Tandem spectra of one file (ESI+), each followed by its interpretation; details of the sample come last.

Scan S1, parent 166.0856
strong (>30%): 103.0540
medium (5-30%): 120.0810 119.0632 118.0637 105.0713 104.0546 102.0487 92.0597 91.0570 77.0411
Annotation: Precursor loses CH2O2 to 120.0810. [M+H]+ of C9H11NO2; a weak lead is Phenylalanine, NC(Cc1ccccc1)C(=O)O or something close to it. This scan alone may not settle the call. Estimated probability 0.50. Eluted at 1.0 min.
Ranked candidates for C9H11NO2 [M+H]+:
- Phenylalanine, NC(Cc1ccccc1)C(=O)O (0.29)
- none of these (0.71)

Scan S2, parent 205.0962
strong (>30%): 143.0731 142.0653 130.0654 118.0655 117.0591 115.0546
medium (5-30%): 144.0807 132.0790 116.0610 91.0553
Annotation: Precursor loses C2H5NO2 to 130.0654. Likely formula C11H12N2O2 ([M+H]+, ion C11H13N2O2+). This scan alone may not settle the call. Estimated probability 0.80. Eluted at 2.3 min.
Ranked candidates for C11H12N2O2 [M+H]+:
- Tryptophan, NC(Cc1c[nH]c2ccccc12)C(=O)O (0.13)
- none of these (0.87)

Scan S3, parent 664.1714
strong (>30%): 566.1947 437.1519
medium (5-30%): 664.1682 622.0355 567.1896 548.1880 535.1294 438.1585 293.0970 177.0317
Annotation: Precursor loses H3PO4 to 566.1947, C5H7NO3 to 535.1294. Formula: undetermined. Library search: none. Eluted at 2.4 min.

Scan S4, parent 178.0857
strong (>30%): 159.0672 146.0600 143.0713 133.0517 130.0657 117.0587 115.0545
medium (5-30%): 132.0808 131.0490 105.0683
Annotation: Precursor loses CH4O to 146.0600, CH2O2 to 132.0808. Main product ions: 146.0600 C9H8NO+, 131.0490 C9H7O+, 130.0657 C9H8N+, 115.0545 C9H7+. Tentatively 5-Hydroxytryptophol, OCCc1c[nH]c2ccc(O)cc12 (C10H11NO2, [M+H]+). Estimated probability 0.52. Eluted at 2.6 min.
Ranked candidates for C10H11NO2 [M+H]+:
- 5-Hydroxytryptophol, OCCc1c[nH]c2ccc(O)cc12 (0.52)
- 2-(1H-indol-3-yl)ethane-1,1-diol, OC(O)Cc1c[nH]c2ccccc12 (0.04)
- 3-(2-hydroperoxyethyl)-1H-indole, OOCCc1c[nH]c2ccccc12 (0.04)
- none of these (0.40)

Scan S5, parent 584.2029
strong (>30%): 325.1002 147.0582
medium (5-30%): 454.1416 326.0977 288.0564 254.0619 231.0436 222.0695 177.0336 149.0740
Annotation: Ion formula probably C21H38N5O10S2+. Estimated probability 0.52. Eluted at 2.7 min.

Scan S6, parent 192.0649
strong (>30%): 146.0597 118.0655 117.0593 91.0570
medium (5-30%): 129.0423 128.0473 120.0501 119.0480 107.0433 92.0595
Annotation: Precursor loses CH2O2 to 146.0597, C2H2O3 to 118.0655. Likely formula C10H9NO3 ([M+H]+, ion C10H10NO3+). This scan alone may not settle the call. Estimated probability 0.79. Eluted at 2.8 min.

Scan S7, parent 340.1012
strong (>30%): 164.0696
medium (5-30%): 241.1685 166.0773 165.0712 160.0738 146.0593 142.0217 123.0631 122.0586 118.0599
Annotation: Precursor loses C6H8O6 to 164.0696. Ion formula probably C15H18NO8+. Estimated probability 0.76. Eluted at 3.2 min.

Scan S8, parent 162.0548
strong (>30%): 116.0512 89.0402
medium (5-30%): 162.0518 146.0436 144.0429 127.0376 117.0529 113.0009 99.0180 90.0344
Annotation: Composition C9H8NO2+; not identified further. This scan alone may not settle the call. Eluted at 3.2 min.

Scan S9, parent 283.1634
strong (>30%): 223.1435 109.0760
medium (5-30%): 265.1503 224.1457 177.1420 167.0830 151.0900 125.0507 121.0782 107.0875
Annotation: Precursor loses C2H4O2 to 223.1435. Formula candidates: C14H23N2O4+ (score 0.68, explains 32%). Top candidate: [M+H]+ of C14H22N2O4. If C14H23N2O4+: assigned ions: 223.1435 C12H19N2O2+, 109.0760 C6H9N2+. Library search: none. Eluted at 3.2 min.

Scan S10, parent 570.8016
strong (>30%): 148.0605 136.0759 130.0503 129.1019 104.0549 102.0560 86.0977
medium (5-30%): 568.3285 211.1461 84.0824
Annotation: Fragments with one fitting formula: 136.0759 C8H10NO+, 130.0503 C5H8NO3+. Formula: undetermined. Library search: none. Eluted at 3.3 min.

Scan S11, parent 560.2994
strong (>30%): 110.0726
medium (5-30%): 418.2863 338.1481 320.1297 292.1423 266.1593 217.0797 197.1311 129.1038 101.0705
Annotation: Fragments with one fitting formula: 101.0705 C4H9N2O+. Formula: undetermined. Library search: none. Eluted at 3.6 min.

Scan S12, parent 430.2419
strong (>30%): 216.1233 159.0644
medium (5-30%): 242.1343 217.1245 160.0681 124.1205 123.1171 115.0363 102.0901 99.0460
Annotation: Ion formula probably C22H32N5O4+. This scan alone may not settle the call. Estimated probability 0.63. Eluted at 3.7 min.

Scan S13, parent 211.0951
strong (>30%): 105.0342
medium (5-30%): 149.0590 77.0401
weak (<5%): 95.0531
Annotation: Assigned ions: 149.0590 C9H9O2+, 105.0342 C7H5O+. Likely 2-(2-Hydroxyethoxy)ethyl benzoate, O=C(OCCOCCO)c1ccccc1 (C11H14O4, [M+H]+). Likely class: Benzene and substituted derivatives. Estimated probability 0.75. Eluted at 4.0 min.
Ranked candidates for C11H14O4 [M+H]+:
- 2-(2-Hydroxyethoxy)ethyl benzoate, O=C(OCCOCCO)c1ccccc1 (0.75)
- none of these (0.25)

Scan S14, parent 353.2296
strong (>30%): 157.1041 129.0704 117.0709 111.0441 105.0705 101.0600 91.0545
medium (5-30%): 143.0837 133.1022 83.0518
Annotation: Ion formula probably C20H33O5+. This scan alone may not settle the call. Estimated probability 0.90. Eluted at 4.4 min.
Ranked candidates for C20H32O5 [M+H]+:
- PGI2, CCCCCC(O)C=CC1C(O)CC2OC(=CCCCC(=O)O)CC21 (0.35)
- CCCCCC(=O)CCC1C(CC(=O)CCCCC(=O)O)=CCC1O (in silico) (0.04)
- none of these (0.61)

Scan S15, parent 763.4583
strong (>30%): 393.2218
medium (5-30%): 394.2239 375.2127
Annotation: Ion formula probably C40H68NaO12+. This scan alone may not settle the call. Estimated probability 0.78. Eluted at 4.4 min.

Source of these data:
Sample origin: Mus musculus
Mass spectrometer: maXis 4G
Study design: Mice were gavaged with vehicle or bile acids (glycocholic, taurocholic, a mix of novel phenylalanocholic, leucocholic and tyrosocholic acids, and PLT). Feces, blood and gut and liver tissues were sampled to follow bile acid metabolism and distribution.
Material: colon
Extract: methanol-water (7:3)
Treatment: vehicle
Study: Bile acids gavage experiment
